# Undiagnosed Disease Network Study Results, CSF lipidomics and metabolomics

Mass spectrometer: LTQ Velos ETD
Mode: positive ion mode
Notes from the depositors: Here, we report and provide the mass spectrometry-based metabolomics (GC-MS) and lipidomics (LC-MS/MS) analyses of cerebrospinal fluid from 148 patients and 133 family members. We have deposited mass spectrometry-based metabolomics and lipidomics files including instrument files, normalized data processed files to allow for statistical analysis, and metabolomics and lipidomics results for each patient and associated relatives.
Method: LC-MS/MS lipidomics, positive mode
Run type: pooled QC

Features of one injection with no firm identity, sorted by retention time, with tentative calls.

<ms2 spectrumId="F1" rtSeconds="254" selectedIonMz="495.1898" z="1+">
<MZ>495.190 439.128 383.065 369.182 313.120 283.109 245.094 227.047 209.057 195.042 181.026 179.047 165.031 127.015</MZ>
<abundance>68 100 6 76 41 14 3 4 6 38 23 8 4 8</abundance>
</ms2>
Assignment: Precursor loses C4H8 to 439.128. Candidate ion formulas, none certain: C21H37O9P2+ (100% of fragment height). If right, neutral C21H36O9P2, [M+H]+. Under C21H37O9P2+: main product ions: 439.128 C17H29O9P2+, 383.065 C13H21O9P2+, 369.182 C19H30O5P+, 313.120 C15H22O5P+, 283.109 C14H20O4P+, 227.047 C10H12O4P+, 209.057 C7H14O5P+, 195.042 C6H12O5P+, 181.026 C5H10O5P+, 179.047 C6H12O4P+, 165.031 C5H10O4P+, 127.015 C2H8O4P+. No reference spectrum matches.

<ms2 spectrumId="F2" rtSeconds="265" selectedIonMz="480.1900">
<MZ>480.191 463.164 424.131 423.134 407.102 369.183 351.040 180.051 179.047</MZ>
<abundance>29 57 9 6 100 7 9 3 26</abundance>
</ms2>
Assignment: Precursor loses NH3 to 463.164. Formula: undetermined. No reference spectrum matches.

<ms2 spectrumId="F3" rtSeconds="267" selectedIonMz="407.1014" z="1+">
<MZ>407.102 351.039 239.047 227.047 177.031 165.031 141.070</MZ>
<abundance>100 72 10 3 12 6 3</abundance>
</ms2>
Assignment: Tentative composition C16H25O8P2+.
Fragment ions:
  m/z 407.102 C16H25O8P2+ (precursor)
  m/z 351.039 C12H17O8P2+ (loss of C4H8)
  m/z 239.047 C11H12O4P+
  m/z 177.031 C6H10O4P+
  m/z 165.031 C5H10O4P+
  m/z 141.070 C11H9+
Candidates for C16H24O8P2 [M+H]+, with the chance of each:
  0.14 COP1(=O)OCC2(CO1)COP(=O)(Oc1ccc(C(C)(C)C)cc1)OC2 (in silico)
  0.86 not listed

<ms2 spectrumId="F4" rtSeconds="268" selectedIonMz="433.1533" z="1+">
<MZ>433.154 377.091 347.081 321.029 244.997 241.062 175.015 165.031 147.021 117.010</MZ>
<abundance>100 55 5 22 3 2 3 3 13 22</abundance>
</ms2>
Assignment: Tentative composition C19H31O7P2+.
Fragment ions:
  m/z 433.154 C19H31O7P2+ (precursor)
  m/z 377.091 C15H23O7P2+ (loss of C4H8)
  m/z 347.081 C14H21O6P2+ (loss of C5H10O)
  m/z 321.029 C11H15O7P2+
  m/z 244.997 C5H11O7P2+
  m/z 241.062 C11H14O4P+
  m/z 175.015 C6H8O4P+
  m/z 165.031 C5H10O4P+
  m/z 147.021 C5H8O3P+
Candidates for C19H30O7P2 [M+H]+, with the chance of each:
  0.16 CC(C)(C)c1ccc(OP2(=O)OCC3(COP(=O)(O)C3)CO2)c(C(C)(C)C)c1 (in silico)
  0.84 not listed

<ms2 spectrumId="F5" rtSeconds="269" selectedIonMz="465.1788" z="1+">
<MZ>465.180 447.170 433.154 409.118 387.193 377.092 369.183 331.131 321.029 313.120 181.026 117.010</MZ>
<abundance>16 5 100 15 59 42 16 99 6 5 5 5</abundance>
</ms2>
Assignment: Precursor loses CH4O to 433.154, C4H8 to 409.118. Candidate ion formulas, none certain: C20H35O8P2+ (100% of fragment height). If right, neutral C20H34O8P2, [M+H]+. Under C20H35O8P2+: peaks explained: 447.170 C20H33O7P2+, 433.154 C19H31O7P2+, 409.118 C16H27O8P2+, 377.092 C15H23O7P2+, 369.183 C19H30O5P+, 321.029 C11H15O7P2+, 313.120 C15H22O5P+, 181.026 C5H10O5P+. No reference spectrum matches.

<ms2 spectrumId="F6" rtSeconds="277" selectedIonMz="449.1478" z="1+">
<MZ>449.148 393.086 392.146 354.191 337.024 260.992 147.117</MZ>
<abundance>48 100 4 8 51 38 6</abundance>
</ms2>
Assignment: Precursor loses C4H8 to 393.086. Fragments with one fitting formula: 147.117 C11H15+. Candidate ion formulas, none certain: C19H31O8P2+ (81% of fragment height); C24H27NaO5P+ (81% of fragment height). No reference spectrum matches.

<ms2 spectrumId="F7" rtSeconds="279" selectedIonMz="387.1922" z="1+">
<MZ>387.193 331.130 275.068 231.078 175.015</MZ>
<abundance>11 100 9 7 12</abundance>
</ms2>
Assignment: Tentative composition C22H23N6O+. This ion alone may not settle the call.
Fragment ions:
  m/z 387.193 C22H23N6O+ (precursor)
  m/z 331.130 C18H15N6O+ (loss of C4H8)

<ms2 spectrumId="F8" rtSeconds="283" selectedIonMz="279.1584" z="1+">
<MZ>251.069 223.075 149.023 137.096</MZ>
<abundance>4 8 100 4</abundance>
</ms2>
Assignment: [M+H]+ of C16H22O4; a weak lead is Dibutyl phthalate, CCCCOC(=O)c1ccccc1C(=O)OCCCC or something close to it.
Fragment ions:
  m/z 149.023 C8H5O3+
  m/z 137.096 C9H13O+
Candidates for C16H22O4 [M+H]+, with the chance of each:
  0.51 Dibutyl phthalate, CCCCOC(=O)c1ccccc1C(=O)OCCCC
  0.07 Diisobutyl phthalate, CC(C)COC(=O)c1ccccc1C(=O)OCC(C)C
  0.05 MEHP, CCCCC(CC)COC(=O)c1ccccc1C(=O)O
  0.37 not listed

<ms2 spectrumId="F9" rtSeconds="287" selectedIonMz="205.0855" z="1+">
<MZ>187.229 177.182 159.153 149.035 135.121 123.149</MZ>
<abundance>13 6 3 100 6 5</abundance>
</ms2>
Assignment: Ion formula C12H13O3+; adduct and structure open. A better scan would help confirm this. Some main peaks are unassigned, so the spectrum may be mixed.

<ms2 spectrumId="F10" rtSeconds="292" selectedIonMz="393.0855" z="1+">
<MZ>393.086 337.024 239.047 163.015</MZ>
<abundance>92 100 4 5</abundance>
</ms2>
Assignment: Precursor loses C4H8 to 337.024. Candidate ion formulas, none certain: C15H23O8P2+ (100% of fragment height); C20H19NaO5P+ (100% of fragment height). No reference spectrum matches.

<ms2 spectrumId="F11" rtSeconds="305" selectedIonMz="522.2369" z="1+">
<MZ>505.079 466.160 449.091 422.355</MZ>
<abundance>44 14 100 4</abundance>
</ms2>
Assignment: Tentative composition C32H32N3O4+. A better scan would help confirm this. Some main peaks are unassigned, so the spectrum may be mixed.

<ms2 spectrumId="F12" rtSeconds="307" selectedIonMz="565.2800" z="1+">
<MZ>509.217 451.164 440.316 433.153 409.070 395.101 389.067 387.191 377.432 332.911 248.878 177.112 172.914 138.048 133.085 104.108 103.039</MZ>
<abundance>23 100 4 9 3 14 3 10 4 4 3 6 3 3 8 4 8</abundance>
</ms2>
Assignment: Fragments with one fitting formula: 133.085 C6H13O3+, 103.039 C4H7O3+. Formula: undetermined. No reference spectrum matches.

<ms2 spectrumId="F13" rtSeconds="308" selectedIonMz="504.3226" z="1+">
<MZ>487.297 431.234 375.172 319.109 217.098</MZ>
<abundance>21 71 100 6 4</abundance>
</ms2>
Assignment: Tentative composition C29H47NO4P+.
Fragment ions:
  m/z 487.297 C29H44O4P+ (loss of NH3)
  m/z 431.234 C25H36O4P+ (loss of C4H11N)
  m/z 375.172 C21H28O4P+
  m/z 319.109 C17H20O4P+
  m/z 217.098 C10H18O3P+
Candidates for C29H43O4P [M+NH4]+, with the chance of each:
  0.47 CC(C)(C)c1cc2c(c(C(C)(C)C)c1)OP(=O)(O)Oc1c(cc(C(C)(C)C)cc1C(C)(C)C)C2
  0.53 not listed

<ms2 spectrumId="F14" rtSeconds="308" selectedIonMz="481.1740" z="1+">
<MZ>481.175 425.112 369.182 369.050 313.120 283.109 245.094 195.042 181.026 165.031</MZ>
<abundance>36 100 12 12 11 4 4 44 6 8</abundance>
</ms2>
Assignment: Precursor loses C4H8 to 425.112. Candidate ion formulas, none certain: C20H35O9P2+ (100% of fragment height); C25H31NaO6P+ (100% of fragment height). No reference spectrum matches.

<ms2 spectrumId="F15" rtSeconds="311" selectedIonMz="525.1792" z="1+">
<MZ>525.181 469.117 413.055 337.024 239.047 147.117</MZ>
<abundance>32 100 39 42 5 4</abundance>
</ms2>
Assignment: Tentative composition C25H35O8P2+.
Fragment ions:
  m/z 525.181 C25H35O8P2+ (precursor)
  m/z 469.117 C21H27O8P2+ (loss of C4H8)
  m/z 413.055 C17H19O8P2+
  m/z 337.024 C11H15O8P2+
  m/z 239.047 C11H12O4P+
  m/z 147.117 C11H15+
Candidates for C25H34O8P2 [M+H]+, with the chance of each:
  0.13 CC(C)(C)c1ccc(OP2(=O)OCC3(COP(=O)(Oc4ccccc4)OC3)CO2)c(C(C)(C)C)c1 (in silico)
  0.87 not listed

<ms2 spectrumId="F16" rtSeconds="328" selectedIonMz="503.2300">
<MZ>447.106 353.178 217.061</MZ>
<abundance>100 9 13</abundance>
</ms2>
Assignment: Tentative composition C25H35N4O5S+. A better scan would help confirm this. Some main peaks are unassigned, so the spectrum may be mixed.

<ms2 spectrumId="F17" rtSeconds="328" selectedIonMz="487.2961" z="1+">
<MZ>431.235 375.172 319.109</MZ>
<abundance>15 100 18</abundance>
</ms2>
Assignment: Tentatively CC(C)(C)c1cc2c(c(C(C)(C)C)c1)OP(=O)(O)Oc1c(cc(C(C)(C)C)cc1C(C)(C)C)C2 (C29H43O4P, [M+H]+).
Fragment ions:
  m/z 431.235 C25H36O4P+ (loss of C4H8)
  m/z 375.172 C21H28O4P+
  m/z 319.109 C17H20O4P+
Candidates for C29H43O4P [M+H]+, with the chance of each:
  0.54 CC(C)(C)c1cc2c(c(C(C)(C)C)c1)OP(=O)(O)Oc1c(cc(C(C)(C)C)cc1C(C)(C)C)C2
  0.04 CC(C)(C)c1ccc2c(C(C)(C)C)c1Cc1c(C(C)(C)C)ccc(c1C(C)(C)C)OP(=O)(O)O2
  0.04 COP1(=O)Oc2c(cc(C(C)(C)C)cc2C(C)(C)C)-c2cc(C(C)(C)C)cc(C(C)(C)C)c2O1
  0.04 CC(C)(C)c1cc2c(c(C(C)(C)C)c1)Cc1c(cc(C(C)(C)C)cc1C(C)(C)C)OP(=O)(O)O2
  0.34 not listed

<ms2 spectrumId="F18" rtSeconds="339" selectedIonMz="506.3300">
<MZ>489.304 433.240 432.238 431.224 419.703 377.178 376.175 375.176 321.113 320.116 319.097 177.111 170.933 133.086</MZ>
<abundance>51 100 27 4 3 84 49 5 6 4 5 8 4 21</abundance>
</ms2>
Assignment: Precursor loses NH3 to 489.304. Fragments with one fitting formula: 133.086 C6H13O3+. Possible markers: 133.086 (polyethylene glycol unit). Formula: undetermined. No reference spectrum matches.

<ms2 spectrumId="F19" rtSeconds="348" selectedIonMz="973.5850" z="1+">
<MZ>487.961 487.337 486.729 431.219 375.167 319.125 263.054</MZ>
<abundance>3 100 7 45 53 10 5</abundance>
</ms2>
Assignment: Tentative composition C58H87O8P2+. A better scan would help confirm this.
